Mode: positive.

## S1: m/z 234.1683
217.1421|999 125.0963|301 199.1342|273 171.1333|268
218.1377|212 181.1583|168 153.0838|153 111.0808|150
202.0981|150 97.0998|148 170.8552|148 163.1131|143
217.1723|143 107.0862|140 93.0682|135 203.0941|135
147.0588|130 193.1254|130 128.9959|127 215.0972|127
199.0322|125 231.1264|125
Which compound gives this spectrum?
Composition C11H24NO4+; not identified further. This scan alone may not settle the call. Some main peaks are unassigned, so the spectrum may be mixed. It comes off at 4.4 min.

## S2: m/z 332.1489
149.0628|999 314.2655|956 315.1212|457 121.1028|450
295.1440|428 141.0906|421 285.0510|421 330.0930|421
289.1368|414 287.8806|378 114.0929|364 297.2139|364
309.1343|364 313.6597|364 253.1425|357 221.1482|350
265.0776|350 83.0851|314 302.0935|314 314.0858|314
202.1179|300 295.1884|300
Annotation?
Tentative composition C18H22NO5+. Some main peaks are unassigned, so the spectrum may be mixed. It comes off at 4.5 min.

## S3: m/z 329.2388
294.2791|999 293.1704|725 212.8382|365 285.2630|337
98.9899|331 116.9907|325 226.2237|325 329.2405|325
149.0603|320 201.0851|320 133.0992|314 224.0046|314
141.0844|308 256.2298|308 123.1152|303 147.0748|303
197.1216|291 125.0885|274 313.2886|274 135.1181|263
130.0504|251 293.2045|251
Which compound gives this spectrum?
By mass alone: 147.0748 C5H11N2O3+, 135.1181 C10H15+. Formula: undetermined. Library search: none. It comes off at 5.2 min.

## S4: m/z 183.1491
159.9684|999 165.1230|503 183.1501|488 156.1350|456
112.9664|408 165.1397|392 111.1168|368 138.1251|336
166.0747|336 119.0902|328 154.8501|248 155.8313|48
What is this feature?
Composition C10H19N2O+; not identified further. This scan alone may not settle the call. Some main peaks are unassigned, so the spectrum may be mixed. It comes off at 4.4 min.

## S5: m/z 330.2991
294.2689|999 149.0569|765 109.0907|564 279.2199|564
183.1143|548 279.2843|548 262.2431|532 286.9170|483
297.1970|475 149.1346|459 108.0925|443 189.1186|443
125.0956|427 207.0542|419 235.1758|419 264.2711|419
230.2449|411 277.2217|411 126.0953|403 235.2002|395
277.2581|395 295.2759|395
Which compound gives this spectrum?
Tentative composition C19H40NO3+. This scan alone may not settle the call. Some main peaks are unassigned, so the spectrum may be mixed. It comes off at 5.2 min.

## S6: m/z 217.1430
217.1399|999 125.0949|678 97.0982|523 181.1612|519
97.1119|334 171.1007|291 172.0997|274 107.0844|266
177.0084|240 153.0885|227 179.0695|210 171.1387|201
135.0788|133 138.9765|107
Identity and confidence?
Mass differences fit CH2O2 to 171.1387, C2H6O to 171.1007. Formula: undetermined. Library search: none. It comes off at 4.5 min.

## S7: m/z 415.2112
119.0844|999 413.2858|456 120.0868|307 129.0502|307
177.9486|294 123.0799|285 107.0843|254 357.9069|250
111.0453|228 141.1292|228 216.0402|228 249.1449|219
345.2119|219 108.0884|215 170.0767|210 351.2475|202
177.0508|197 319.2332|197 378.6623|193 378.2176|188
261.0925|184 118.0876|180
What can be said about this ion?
Composition C24H31O6+; not identified further. This scan alone may not settle the call. Some main peaks are unassigned, so the spectrum may be mixed. It comes off at 5.4 min.

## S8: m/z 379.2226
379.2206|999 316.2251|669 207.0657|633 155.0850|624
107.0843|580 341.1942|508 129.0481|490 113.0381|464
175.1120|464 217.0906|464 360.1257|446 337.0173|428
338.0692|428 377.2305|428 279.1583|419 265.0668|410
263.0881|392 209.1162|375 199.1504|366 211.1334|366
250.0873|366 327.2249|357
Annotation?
Tentative composition C20H31N2O5+. It comes off at 4.5 min.

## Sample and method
Organism: Homo sapiens
MS platform: maXis
Study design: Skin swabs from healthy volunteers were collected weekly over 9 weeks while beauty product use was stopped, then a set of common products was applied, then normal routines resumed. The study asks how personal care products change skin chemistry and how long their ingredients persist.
Clinical group: healthy
Time: week 9
Method: C18 positive ESI, maXis Q-TOF
Treatment: personal products resumed
Material: skin swab, Face
Study: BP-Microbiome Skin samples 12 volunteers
